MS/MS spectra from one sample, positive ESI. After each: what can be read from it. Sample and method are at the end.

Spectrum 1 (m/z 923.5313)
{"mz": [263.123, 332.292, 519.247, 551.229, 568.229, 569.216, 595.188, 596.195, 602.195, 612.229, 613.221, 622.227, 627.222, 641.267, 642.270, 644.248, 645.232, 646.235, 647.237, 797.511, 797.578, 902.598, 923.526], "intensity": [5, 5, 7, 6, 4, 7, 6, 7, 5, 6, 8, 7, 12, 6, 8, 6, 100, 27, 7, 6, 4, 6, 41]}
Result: Ion C55H72N4NaO7+, likely [M+Na]+ of C55H72N4O7; structure open. This scan alone may not settle the call. Confidence 0.70. Retention time: 11.7 min.
Fragment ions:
263.123: C10H19N2O6+
568.229: C32H35NNaO7+
627.222: C35H32N4NaO6+
641.267: C40H37N2O6+
923.526: precursor

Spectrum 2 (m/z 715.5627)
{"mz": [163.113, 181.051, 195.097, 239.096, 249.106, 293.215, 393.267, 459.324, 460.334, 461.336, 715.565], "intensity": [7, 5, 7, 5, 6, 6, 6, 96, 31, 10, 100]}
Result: Tentative composition C46H76NaO4+. Confidence 0.58. Retention time: 11.9 min.
Fragment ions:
459.324: C30H44NaO2+
715.565: precursor

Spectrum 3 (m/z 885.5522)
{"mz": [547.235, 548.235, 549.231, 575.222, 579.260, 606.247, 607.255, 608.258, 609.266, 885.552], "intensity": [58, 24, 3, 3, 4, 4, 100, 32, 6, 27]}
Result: Ion C55H73N4O6+, likely [M+H]+ of C55H72N4O6; structure open. Class: Tetrapyrroles and derivatives. Confidence 0.89. Retention time: 12.0 min.
Structure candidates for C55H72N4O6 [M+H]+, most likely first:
C=CC1=C(C)C2=NC1=CC1=NC(=C(CC)C1=CO)C=c1[nH]c3c(c1C)C(=O)C(C(=O)OC)C=3C1=NC(=C2)C(C)C1CCC(=O)OCC=C(C)CCCC(C)CCCC(C)CCCC(C)C 30%
C=CC1=C(C)C2=NC1=CC1=NC(=CC3=NC4=C(C5=NC(=C2)C(C)C5CCC(=O)OCC=C(C)CCCC(C)CCCC(C)CCCC(C)C)C(O)(C(=O)OC)C(=O)C4=C3C)C(CC)=C1C 7%
C=CC1=C2C=C3N=C(C=c4[nH]c5c(c4C)C(=O)C(C(=O)OC)C=5C4=NC(=CC(=N2)C1=CO)C(C)C4CCC(=O)OCC=C(C)CCCC(C)CCCC(C)CCCC(C)C)C(CC)=C3C 4%
not listed 59%
Fragment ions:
547.235: C33H31N4O4+
607.255: C35H35N4O6+
885.552: precursor

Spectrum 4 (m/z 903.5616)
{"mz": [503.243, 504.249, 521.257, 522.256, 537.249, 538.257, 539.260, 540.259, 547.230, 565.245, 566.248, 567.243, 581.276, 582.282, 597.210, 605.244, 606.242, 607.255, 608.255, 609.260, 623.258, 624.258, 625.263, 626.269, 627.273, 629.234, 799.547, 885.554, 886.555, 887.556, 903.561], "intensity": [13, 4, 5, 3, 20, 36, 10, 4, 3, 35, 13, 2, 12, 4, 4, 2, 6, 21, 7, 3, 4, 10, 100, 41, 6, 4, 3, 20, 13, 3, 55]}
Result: Tentative composition C55H75N4O7+. Another ion of the same compound would help confirm this. Confidence 0.75. Retention time: 12.1 min.
Fragment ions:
521.257: C32H33N4O3+
537.249: C32H33N4O4+
565.245: C33H33N4O5+
581.276: C34H37N4O5+
607.255: C35H35N4O6+
624.258: C35H36N4O7+•
625.263: C35H37N4O7+
885.554: C55H73N4O6+ (loss of H2O)
886.555: C55H74N4O6+•
903.561: precursor

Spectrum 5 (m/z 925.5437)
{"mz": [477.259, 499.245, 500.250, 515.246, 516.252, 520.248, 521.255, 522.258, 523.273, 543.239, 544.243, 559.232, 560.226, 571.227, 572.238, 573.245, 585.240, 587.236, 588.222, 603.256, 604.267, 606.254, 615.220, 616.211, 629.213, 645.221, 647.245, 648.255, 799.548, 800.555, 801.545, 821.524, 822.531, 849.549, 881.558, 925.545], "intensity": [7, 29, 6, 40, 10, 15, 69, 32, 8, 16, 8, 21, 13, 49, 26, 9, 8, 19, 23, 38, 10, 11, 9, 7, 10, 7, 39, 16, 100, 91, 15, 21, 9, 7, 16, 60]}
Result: Tentative composition C55H74N4NaO7+. Confidence 0.78. Retention time: 12.1 min.
Fragment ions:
520.248: C34H34NO4+
571.227: C30H34N3NaO7+•
573.245: C33H34N4NaO4+
585.240: C37H33N2O5+
587.236: C34H34N3NaO5+•
588.222: C34H33N2NaO6+•
603.256: C34H36N4NaO5+
606.254: C34H37N3NaO6+
615.220: C34H32N4NaO6+
629.213: C35H32N3NaO7+•
647.245: C35H36N4NaO7+
881.558: C54H74N4NaO5+ (loss of CO2)
925.545: precursor

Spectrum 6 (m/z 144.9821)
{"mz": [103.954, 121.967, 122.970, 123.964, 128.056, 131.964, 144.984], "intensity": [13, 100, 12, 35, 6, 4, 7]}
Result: Reads as inorganic or metal-containing ion. Confidence 0.80. Retention time: 12.2 min.

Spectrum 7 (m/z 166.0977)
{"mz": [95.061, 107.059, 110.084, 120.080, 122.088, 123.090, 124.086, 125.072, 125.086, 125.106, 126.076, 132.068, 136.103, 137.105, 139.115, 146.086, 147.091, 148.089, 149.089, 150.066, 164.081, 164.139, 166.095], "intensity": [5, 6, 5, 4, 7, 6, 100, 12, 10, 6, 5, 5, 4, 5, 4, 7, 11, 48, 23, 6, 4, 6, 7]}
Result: Ion C8H12N3O+, likely [M+H]+ of C8H11N3O; structure open. This scan alone may not settle the call. Confidence 0.77. Retention time: 12.2 min.
Fragment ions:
95.061: C5H7N2+ (loss of C3H5NO)
107.059: C6H7N2+ (loss of C2H5NO)
124.086: C6H10N3+ (loss of C2H2O)
125.072: C6H9N2O+ (loss of C2H3N)
150.066: C7H8N3O+ (loss of CH4)

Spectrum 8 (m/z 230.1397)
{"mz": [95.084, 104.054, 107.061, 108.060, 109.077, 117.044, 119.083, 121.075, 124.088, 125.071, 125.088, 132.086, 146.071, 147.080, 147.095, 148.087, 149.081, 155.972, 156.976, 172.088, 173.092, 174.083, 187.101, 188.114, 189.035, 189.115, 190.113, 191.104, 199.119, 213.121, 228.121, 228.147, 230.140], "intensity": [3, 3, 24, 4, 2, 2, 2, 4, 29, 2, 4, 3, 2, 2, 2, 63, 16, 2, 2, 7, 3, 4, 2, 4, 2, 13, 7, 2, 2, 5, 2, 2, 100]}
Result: Ion C12H16N5+, likely [M+H]+ of C12H15N5; structure open. This scan alone may not settle the call. Confidence 0.92. Retention time: 12.3 min.
Structure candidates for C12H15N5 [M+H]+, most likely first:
Cc1cc(Nc2cc(C)nc(C)n2)nc(C)n1 34%
not listed 66%
Fragment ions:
107.061: C6H7N2+
121.075: C7H9N2+
124.088: C6H10N3+
148.087: C8H10N3+ (loss of C4H6N2)
172.088: C10H10N3+ (loss of C2H6N2)
230.140: precursor

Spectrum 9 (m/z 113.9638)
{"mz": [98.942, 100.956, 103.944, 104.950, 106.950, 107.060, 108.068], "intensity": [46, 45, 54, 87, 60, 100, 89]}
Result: Reads as inorganic or metal-containing ion. This scan alone may not settle the call. Confidence 0.78. Retention time: 12.4 min.

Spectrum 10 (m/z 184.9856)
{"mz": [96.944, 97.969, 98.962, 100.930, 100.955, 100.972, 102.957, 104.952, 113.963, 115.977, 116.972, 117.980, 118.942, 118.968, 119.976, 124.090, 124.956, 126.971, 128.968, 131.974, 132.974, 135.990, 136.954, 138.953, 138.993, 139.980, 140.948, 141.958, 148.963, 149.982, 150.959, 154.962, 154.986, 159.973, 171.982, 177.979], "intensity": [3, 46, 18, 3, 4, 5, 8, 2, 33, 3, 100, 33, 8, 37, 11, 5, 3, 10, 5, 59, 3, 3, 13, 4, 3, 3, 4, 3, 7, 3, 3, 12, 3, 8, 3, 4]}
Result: Reads as inorganic or metal-containing ion. Confidence 0.80. Retention time: 12.5 min.

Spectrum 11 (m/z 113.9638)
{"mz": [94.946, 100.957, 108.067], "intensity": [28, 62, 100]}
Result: Reads as inorganic or metal-containing ion. Confidence 0.80. Retention time: 12.5 min.

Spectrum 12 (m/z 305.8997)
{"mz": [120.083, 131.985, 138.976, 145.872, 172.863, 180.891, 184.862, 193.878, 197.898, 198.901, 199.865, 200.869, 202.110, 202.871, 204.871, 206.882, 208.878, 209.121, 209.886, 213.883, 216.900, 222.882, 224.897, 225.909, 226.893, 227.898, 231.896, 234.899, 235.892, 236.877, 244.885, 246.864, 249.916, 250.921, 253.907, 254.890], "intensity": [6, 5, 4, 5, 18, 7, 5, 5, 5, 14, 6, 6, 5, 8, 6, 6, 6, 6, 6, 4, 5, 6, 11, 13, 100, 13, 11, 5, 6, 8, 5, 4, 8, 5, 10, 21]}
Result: Reads as inorganic or metal-containing ion. Confidence 0.65. Retention time: 12.5 min.

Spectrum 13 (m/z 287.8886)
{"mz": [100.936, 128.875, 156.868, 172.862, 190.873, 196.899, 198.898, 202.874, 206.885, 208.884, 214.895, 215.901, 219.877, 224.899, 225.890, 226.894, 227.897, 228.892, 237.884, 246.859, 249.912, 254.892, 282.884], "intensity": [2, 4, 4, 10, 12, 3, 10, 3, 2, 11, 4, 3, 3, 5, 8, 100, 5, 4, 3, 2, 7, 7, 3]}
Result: Reads as inorganic or metal-containing ion. Confidence 0.80. Retention time: 12.5 min.

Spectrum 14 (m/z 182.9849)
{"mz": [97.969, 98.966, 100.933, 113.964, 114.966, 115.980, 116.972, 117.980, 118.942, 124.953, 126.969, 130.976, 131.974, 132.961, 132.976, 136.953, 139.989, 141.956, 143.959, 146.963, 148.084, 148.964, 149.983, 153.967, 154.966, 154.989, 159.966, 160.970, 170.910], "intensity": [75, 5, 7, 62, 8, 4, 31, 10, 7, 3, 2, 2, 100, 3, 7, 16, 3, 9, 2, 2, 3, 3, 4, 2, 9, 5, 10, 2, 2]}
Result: Reads as inorganic or metal-containing ion. Confidence 0.80. Retention time: 12.6 min.

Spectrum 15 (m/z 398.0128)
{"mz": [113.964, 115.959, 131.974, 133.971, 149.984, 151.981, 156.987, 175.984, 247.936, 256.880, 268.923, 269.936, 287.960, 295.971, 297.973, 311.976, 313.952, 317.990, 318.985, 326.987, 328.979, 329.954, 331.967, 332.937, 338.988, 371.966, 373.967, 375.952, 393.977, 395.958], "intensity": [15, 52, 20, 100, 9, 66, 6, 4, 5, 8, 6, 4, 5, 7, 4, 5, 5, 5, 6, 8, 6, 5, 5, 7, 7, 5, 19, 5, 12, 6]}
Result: Reads as inorganic or metal-containing ion. Confidence 0.80. Retention time: 12.8 min.

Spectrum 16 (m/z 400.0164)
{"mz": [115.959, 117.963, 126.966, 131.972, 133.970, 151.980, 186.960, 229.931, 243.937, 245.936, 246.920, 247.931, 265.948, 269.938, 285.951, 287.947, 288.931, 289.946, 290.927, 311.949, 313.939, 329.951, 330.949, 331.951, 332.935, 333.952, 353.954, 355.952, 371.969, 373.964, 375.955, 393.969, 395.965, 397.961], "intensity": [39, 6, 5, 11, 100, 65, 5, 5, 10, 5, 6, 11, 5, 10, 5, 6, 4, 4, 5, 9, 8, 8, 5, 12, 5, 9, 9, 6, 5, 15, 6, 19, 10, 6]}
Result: Reads as inorganic or metal-containing ion. Confidence 0.80. Retention time: 12.9 min.

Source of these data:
Species: Atta texana
Instrument: maXis
Sample metadata: method: C18 reversed phase LC, maXis Q-TOF, ESI positive; material: fungus garden; extract: dichloromethane-methanol (2:1); setting: fungus garden layer C
Project: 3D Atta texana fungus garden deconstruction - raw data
Tags: Atta texana, Fungus-growing Atta texana
MassIVE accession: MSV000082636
